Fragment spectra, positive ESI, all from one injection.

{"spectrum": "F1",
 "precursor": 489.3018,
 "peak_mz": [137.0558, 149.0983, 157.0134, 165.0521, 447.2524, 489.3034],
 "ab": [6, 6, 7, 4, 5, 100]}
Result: Ion formula probably C26H43NNaO6+. The selected precursor is its M+1 isotope peak. Elutes at 4.8 min.

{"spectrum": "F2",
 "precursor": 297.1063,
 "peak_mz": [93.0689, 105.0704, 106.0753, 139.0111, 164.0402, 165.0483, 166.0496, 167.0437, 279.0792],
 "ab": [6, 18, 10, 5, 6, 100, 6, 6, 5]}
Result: Ion formula probably C17H17N2OS+. Estimated probability 0.89. Elutes at 4.7 min.

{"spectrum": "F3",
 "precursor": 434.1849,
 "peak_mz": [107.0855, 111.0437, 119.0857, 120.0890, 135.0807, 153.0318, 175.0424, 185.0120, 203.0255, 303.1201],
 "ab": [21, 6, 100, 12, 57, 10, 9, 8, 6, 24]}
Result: Small ions: 135.0807 C9H11O+, 119.0857 C9H11+, 107.0855 C8H11+. Elutes at 5.8 min.

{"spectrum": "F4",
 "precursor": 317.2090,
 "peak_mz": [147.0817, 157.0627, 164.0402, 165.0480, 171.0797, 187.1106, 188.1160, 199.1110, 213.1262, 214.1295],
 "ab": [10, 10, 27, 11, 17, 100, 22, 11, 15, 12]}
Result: Ion formula probably C18H30NaO3+. This ion alone may not settle the call. Elutes at 6.2 min.

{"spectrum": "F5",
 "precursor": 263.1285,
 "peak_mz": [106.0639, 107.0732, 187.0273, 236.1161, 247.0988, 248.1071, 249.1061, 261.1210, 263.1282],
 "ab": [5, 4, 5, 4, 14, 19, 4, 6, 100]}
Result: Ion formula probably C15H19O4+. A better scan would help confirm this. Elutes at 5.2 min.

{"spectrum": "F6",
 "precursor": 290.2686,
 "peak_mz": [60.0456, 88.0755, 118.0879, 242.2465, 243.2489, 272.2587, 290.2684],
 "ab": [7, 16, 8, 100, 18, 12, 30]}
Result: Precursor loses H2O to 272.2587. Ion formula probably C16H36NO3+. This ion alone may not settle the call. Elutes at 5.3 min.

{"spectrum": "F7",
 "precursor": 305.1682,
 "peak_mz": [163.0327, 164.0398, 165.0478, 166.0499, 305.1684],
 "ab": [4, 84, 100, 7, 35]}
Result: Ranked ion formulas (unconfirmed): C17H25N2OS+ (66% of fragment height). If right, neutral C17H24N2OS, [M+H]+. Under C17H25N2OS+: peaks explained: 165.0478 C8H9N2S+, 163.0327 C8H7N2S+. Elutes at 5.9 min.

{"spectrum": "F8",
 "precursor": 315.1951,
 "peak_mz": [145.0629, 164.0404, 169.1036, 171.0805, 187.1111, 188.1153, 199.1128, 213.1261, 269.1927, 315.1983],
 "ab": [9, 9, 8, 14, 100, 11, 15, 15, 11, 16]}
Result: [M+H]+ of C20H26O3; a weak lead is CC(C)c1ccc2c(c1)C(=O)CC1C(C)(C(=O)O)CCCC21C or something close to it. A better scan would help confirm this. Estimated probability 0.63. Elutes at 6.2 min.
Chance of each structure for C20H26O3 [M+H]+: CC(C)c1ccc2c(c1)C(=O)CC1C(C)(C(=O)O)CCCC21C: 16%; 12-Oxograndiflorenic acid, C=C1CC23CCC4C(C)(C(=O)O)CCCC4(C)C2=CC(=O)C1C3: 7%; CC(C)c1ccc2c(c1)C(=O)CC1C(C)(OC=O)CCCC21C: 4%; none of these: 73%

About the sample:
Sample origin: Diceros bicornis
MS platform: maXis
Preparation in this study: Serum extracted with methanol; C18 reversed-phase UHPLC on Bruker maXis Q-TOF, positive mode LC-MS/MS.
Extract: methanol
Material: serum
Treatment: digested
Project: SD Zoo - Rhino serum - 2020
Repository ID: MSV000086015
